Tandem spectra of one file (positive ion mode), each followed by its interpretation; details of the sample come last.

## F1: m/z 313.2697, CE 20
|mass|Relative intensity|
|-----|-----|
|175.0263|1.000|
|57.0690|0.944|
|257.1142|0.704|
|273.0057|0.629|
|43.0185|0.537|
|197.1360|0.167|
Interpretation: Ion formula probably C19H37O3+. This scan alone may not settle the call. Some main peaks are unassigned, so the spectrum may be mixed. RT 22.9 min.

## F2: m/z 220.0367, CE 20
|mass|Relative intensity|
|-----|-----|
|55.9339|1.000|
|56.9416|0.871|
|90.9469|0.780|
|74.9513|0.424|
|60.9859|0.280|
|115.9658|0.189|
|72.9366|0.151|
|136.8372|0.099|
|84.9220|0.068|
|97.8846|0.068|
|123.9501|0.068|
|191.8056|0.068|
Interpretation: Likely inorganic or metal-containing ion. RT 22.9 min.

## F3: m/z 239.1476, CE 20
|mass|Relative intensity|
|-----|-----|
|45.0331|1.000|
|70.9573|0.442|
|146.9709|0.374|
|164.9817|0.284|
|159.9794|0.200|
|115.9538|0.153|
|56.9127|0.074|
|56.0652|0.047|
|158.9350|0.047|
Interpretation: The ion is C10H23O6+. This scan alone may not settle the call. Some main peaks are unassigned, so the spectrum may be mixed. The spectrum may be mixed. RT 22.9 min.

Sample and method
Sample origin: Homo sapiens
Acquired on: Bruker TIMS tof MS
Material: urine
Extract: FASP residue (concentrate)
Sample: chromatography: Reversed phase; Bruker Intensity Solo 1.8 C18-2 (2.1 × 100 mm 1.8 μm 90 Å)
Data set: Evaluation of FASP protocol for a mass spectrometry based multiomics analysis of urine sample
